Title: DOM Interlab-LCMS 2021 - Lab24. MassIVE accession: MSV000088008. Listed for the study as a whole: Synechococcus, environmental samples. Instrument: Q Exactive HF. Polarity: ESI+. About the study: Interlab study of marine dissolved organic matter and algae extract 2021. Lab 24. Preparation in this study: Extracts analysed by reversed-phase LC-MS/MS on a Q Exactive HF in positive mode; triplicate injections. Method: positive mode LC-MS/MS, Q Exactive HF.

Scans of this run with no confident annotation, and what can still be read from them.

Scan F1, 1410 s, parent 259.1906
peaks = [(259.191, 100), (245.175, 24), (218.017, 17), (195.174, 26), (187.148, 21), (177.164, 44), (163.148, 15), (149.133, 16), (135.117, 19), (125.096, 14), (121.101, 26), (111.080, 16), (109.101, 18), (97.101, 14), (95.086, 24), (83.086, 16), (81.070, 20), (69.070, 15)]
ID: Precursor loses CH2O2 + H2O to 195.174. Likely Tetradecanedioic acid, O=C(O)CCCCCCCCCCCCC(=O)O or a close isomer (C14H26O4, [M+H]+). Class: Fatty Acyls.
Structure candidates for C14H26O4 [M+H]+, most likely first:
34% Tetradecanedioic acid, O=C(O)CCCCCCCCCCCCC(=O)O
66% something else

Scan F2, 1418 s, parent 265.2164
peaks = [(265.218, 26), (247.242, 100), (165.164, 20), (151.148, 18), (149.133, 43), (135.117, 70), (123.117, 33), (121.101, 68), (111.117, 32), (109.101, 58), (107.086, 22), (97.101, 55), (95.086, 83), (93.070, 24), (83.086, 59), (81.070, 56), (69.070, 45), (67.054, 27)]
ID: Composition C17H29O2+; not identified further.

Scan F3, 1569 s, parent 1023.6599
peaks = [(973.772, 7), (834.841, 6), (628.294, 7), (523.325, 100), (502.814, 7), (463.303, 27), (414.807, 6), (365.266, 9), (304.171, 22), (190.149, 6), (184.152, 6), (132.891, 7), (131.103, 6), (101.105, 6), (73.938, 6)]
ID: Best ion formula, uncertain: C54H96NaO16+. This ion alone may not settle the call. Much of the strong signal is not assigned to this ion.

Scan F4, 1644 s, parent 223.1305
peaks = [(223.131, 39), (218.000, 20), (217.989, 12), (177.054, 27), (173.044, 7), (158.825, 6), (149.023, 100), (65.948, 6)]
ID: Composition C11H20NaO3+; not identified further. This ion alone may not settle the call. Much of the strong signal is not assigned to this ion.

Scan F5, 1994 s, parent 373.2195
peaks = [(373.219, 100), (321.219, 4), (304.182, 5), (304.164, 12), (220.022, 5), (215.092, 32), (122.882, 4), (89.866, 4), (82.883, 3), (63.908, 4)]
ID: Formula: undetermined. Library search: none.

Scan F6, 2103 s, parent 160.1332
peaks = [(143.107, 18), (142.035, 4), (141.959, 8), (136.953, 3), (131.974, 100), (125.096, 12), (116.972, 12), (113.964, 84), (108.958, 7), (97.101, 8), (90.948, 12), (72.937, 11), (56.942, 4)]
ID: Precursor loses NH3 to 143.107, H2O + NH3 to 125.096. Best ion formula, uncertain: C8H18NO2+. Much of the strong signal is not assigned to this ion.

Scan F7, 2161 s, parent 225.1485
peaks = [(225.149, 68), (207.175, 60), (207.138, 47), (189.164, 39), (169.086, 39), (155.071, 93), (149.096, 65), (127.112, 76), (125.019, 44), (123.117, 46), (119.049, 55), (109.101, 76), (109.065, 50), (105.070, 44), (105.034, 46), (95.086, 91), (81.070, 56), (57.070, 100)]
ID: Precursor loses H2O to 207.138, C4H8 to 169.086. Likely formula C13H20O3 ([M+H]+, ion C13H21O3+).
Structure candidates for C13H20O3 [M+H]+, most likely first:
12% Furfuryl octanoate, CCCCCCCC(=O)OCc1ccco1
88% something else

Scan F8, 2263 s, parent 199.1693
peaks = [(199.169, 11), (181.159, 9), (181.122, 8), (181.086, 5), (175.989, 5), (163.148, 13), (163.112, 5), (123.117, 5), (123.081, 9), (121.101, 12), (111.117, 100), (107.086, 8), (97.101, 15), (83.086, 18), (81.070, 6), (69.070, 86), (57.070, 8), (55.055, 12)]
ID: Precursor loses 2 H2O to 163.148. Likely formula C12H22O2 ([M+H]+, ion C12H23O2+).

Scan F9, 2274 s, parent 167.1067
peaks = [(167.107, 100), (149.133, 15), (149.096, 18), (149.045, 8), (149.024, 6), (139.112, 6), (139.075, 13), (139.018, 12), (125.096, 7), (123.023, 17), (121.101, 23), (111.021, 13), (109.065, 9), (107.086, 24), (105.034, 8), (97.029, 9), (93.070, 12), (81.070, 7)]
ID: Precursor loses H2O to 149.096, C2H4 to 139.075, CH2O2 to 121.101, C2H4O2 to 107.086. Likely formula C10H14O2 ([M+H]+, ion C10H15O2+).

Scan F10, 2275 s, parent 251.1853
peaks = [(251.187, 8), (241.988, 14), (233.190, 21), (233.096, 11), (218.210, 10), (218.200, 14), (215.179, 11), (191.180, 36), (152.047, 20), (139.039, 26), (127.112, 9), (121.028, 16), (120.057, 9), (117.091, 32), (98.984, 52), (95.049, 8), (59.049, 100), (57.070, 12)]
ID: Tentatively Tetrapropylene glycol, CC(O)COC(C)COC(C)COC(C)CO or a related isomer (C12H26O5, [M+H]+).
